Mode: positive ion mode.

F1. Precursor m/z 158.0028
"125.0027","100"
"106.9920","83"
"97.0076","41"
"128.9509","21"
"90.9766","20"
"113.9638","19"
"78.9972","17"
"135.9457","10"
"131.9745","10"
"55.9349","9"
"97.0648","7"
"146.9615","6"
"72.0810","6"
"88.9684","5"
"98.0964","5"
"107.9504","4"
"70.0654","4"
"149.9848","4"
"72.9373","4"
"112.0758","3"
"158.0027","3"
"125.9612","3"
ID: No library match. Formula: undetermined. It comes off at 225 s.

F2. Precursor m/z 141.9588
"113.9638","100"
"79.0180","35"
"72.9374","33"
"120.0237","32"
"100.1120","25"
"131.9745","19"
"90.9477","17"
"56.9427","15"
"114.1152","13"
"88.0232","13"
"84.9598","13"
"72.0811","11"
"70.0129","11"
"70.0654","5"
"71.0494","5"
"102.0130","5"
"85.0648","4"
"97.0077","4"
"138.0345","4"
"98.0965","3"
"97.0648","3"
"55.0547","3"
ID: Probably not a sample metabolite as such: iron adduct ion, FeC3H4NO2+. It comes off at 238 s.

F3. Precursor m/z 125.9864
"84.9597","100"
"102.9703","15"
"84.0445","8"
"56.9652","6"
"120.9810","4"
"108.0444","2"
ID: Probably not a sample metabolite as such: calcium adduct ion, CaC3H4NO2+. It comes off at 254 s.

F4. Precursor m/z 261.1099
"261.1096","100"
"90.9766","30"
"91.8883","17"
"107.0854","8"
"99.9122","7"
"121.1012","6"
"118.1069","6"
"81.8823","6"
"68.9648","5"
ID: Ion formula C13H18NaO4+; adduct and structure open. Another ion of the same compound would help confirm this. It comes off at 250 s.

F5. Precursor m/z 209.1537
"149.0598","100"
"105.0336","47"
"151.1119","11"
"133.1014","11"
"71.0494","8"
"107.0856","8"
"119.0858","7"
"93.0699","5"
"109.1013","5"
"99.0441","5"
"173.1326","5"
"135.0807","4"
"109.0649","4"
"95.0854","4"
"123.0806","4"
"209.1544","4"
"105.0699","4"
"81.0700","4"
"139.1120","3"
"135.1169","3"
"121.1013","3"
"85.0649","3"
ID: Likely formula C13H20O2 ([M+H]+, ion C13H21O2+). Much of the strong signal is not assigned to this ion. It comes off at 210 s.

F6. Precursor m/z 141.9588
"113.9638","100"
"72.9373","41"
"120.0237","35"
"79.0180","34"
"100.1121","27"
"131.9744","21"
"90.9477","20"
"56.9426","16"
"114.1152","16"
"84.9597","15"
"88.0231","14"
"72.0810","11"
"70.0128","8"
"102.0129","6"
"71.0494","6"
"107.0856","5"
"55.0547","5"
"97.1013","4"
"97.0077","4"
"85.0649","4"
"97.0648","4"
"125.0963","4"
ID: Probably not a sample metabolite as such: iron adduct ion, FeC3H4NO2+. It comes off at 225 s.

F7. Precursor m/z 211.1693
"149.0598","100"
"135.1170","66" <C10H15+>
"105.0336","61"
"99.0441","54" <C5H7O2+>
"175.1483","31" <C13H19+>
"133.1014","30" <C10H13+>
"119.0857","20"
"71.0494","18" <C4H7O+>
"107.0856","17" <C8H11+>
"95.0855","15" <C7H11+>
"81.0700","13" <C6H9+>
"93.0699","13" <C7H9+>
"141.0912","10" <C8H13O2+>
"147.1170","10" <C11H15+>
"150.0631","9"
"105.0700","9" <C8H9+>
"123.1170","8" <C9H15+>
"136.1204","8"
"83.0857","7" <C6H11+>
"121.1012","7" <C9H13+>
"125.0963","7" <C8H13O+>
"193.1592","7" <C13H21O+>
ID: Likely formula C13H22O2 ([M+H]+, ion C13H23O2+). It comes off at 221 s.

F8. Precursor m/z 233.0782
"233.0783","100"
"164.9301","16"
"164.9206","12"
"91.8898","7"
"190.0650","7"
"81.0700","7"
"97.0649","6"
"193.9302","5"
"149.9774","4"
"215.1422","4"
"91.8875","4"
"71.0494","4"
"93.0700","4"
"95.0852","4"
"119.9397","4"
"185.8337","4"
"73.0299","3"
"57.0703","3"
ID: Tentative composition C11H14NaO4+. This scan alone may not settle the call. It comes off at 215 s.

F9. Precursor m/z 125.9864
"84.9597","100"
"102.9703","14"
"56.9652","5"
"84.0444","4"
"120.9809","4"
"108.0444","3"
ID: Probably not a sample metabolite as such: calcium adduct ion, CaC3H4NO2+. It comes off at 225 s.

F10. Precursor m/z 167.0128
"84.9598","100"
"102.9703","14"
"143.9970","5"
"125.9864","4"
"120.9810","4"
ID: Likely inorganic or metal-containing ion. It comes off at 238 s.

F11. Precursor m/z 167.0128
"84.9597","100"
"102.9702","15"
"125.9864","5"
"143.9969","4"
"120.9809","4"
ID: Likely inorganic or metal-containing ion. It comes off at 227 s.

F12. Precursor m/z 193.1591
"135.1171","100" <C10H15+>
"119.0857","61" <C9H11+>
"170.9729","42"
"133.1014","40" <C10H13+>
"89.0598","36"
"135.0443","36"
"107.0856","34" <C8H11+>
"95.0855","33" <C7H11+>
"193.1589","33" <precursor>
"81.0700","27" <C6H9+>
"109.1013","27" <C8H13+>
"121.1014","25" <C9H13+>
"93.0699","24" <C7H9+>
"175.1483","24" <C13H19+>
"137.0963","21" <C9H13O+>
"141.9707","20"
"105.0700","20" <C8H9+>
"135.0806","17" <C9H11O+>
"149.1325","15" <C11H17+>
"123.0805","15" <C8H11O+>
"149.0597","14"
"159.1170","13" <C12H15+>
ID: Likely formula C13H20O ([M+H]+, ion C13H21O+). It comes off at 206 s.
Possible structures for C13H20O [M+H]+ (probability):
Ionone, CC(=O)C=CC1C(C)=CCCC1(C)C, p=0.09
1-(3-methyl-6-prop-1-en-2-ylcyclohex-2-en-1-yl)propan-2-one, C=C(C)C1CCC(C)=CC1CC(C)=O, p=0.05
pseudoionone, CC(=O)C=CC=C(C)CCC=C(C)C, p=0.04
something else, p=0.82

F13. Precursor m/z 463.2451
"84.0808","100" <C5H10N+>
"207.0918","27" <C14H11N2+>
"184.1334","26" <C10H18NO2+>
"212.1282","18" <C11H18NO3+>
"235.0977","9" <C14H11N4+>
"85.0842","5"
"363.1927","5" <C20H23N6O+>
"208.0953","4"
"185.1369","3"
"101.0597","3"
"213.1318","2"
"224.1181","2"
ID: Likely formula C25H30N6O3 ([M+H]+, ion C25H31N6O3+). It comes off at 207 s.

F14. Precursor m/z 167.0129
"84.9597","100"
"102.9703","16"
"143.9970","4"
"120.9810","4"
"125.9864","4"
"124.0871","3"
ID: Likely inorganic or metal-containing ion. It comes off at 251 s.

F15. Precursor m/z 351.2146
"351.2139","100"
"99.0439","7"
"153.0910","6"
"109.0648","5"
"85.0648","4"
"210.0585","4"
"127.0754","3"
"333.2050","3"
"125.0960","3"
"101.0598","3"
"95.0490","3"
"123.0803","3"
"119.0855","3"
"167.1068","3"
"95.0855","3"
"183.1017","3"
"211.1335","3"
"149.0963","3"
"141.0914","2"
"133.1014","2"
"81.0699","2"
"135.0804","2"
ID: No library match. Ranked ion formulas (unconfirmed): C18H32NaO5+, score 0.24. Mass differences fit H2O to 333.2050. By mass alone: 149.0963 C10H13O+, 141.0914 C8H13O2+, 135.0804 C9H11O+, 133.1014 C10H13+, 127.0754 C7H11O2+, 125.0960 C8H13O+, 123.0803 C8H11O+, 119.0855 C9H11+, 109.0648 C7H9O+, 101.0598 C5H9O2+, 99.0439 C5H7O2+, 95.0855 C7H11+, 95.0490 C6H7O+, 85.0648 C5H9O+, 81.0699 C6H9+. It comes off at 209 s.

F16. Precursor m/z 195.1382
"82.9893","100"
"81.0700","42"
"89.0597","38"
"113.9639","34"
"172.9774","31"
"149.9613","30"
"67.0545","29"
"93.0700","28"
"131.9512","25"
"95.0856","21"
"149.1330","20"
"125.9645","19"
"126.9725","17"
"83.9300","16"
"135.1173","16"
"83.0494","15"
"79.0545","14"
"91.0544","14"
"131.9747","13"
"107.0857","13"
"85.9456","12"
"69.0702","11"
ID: Ion formula C12H19O2+; adduct and structure open. Much of the strong signal is not assigned to this ion. It comes off at 255 s.

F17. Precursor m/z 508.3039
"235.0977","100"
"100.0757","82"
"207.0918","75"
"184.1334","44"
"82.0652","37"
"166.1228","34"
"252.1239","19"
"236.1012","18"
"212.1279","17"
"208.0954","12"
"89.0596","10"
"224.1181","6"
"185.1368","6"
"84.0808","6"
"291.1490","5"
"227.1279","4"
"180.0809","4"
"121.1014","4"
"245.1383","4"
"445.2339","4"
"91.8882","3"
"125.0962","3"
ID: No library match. Formula: undetermined. By mass alone: 166.1228 C10H16NO+, 100.0757 C5H10NO+, 89.0596 C4H9O2+, 84.0808 C5H10N+, 82.0652 C5H8N+. It comes off at 219 s.

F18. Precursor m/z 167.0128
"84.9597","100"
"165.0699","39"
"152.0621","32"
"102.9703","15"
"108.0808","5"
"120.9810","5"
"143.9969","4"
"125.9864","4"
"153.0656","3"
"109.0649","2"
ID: Probably not a sample metabolite as such: calcium adduct ion, CaC5H7N2O2+. This scan alone may not settle the call. It comes off at 201 s.

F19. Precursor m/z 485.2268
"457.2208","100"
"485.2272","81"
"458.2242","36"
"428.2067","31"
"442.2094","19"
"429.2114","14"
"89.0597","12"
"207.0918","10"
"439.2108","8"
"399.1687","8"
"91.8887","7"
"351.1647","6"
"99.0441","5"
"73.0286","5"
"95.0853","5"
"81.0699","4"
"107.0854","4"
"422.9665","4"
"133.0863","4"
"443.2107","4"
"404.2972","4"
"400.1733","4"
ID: Tentative composition C25H30N6NaO3+. It comes off at 219 s.

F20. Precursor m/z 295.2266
"90.9766","100"
"277.2161","58" <C18H29O2+>
"95.0854","49" <C7H11+>
"295.2262","43" <precursor>
"111.0804","37" <C7H11O+>
"81.0699","35" <C6H9+>
"107.0855","32" <C8H11+>
"67.0545","31" <C5H7+>
"121.1012","30" <C9H13+>
"71.0857","30" <C5H11+>
"133.1014","29" <C10H13+>
"165.1278","27" <C11H17O+>
"109.1014","26" <C8H13+>
"158.9641","25"
"149.1328","25" <C11H17+>
"93.0700","25" <C7H9+>
"119.0859","25" <C9H11+>
"163.1120","22" <C11H15O+>
"69.0702","21" <C5H9+>
"55.0548","20" <C4H7+>
"99.0806","20" <C6H11O+>
"83.0858","19" <C6H11+>
ID: Likely formula C18H30O3 ([M+H]+, ion C18H31O3+). It comes off at 244 s.

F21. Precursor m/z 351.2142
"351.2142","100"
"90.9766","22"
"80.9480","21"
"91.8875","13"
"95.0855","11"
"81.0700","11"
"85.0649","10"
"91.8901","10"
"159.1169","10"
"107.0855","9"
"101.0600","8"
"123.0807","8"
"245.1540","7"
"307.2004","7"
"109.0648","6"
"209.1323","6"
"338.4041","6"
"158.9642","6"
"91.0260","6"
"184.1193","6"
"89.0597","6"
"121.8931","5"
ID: Ion formula C18H32NaO5+; adduct and structure open. Another ion of the same compound would help confirm this. It comes off at 241 s.

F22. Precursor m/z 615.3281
"208.0758","100" <C14H10NO+>
"251.1176","62" <C16H15N2O+>
"209.1074","42" <C14H13N2+>
"221.1072","33" <C15H13N2+>
"209.0792","24"
"233.1074","23" <C16H13N2+>
"235.1225","17" <C16H15N2+>
"207.0918","15" <C14H11N2+>
"210.0916","15" <C14H12NO+>
"225.1020","15" <C14H13N2O+>
"418.2125","12" <C25H28N3O3+>
"377.1863","11" <C23H25N2O3+>
"195.0807","11" <C14H11O+>
"194.0970","11" <C14H12N+>
"192.0808","10" <C14H10N+>
"210.1108","8"
"279.1132","8" <C17H15N2O2+>
"219.0916","8" <C15H11N2+>
"99.0804","8" <C6H11O+>
"99.0077","8" <C4H3O3+>
"579.8040","8"
"182.0965","8" <C13H12N+>
ID: Tentative composition C34H43N6O5+. It comes off at 250 s.
Possible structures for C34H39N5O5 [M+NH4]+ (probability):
CC(C)CC1C(=O)NC(Cc2ccccc2)C2(O)OC(C)(NC(=O)C3C=C4c5cccc6[nH]cc(c56)CC4N(C)C3)C(=O)N12, p=0.14
CCC1(NC(=O)C2CC3c4cccc5[nH]cc(c45)CC3N(C)C2)OC2(O)C3CCCN3C(=O)C(Cc3ccccc3)N2C1=O, p=0.03
CC(C)CC1C(=O)NC(Cc2ccccc2)C2(O)OC(C)(NC(=O)C3C=C4c5cccc6[nH]cc(c56)CC4(C)NC3)C(=O)N12, p=0.03
something else, p=0.80

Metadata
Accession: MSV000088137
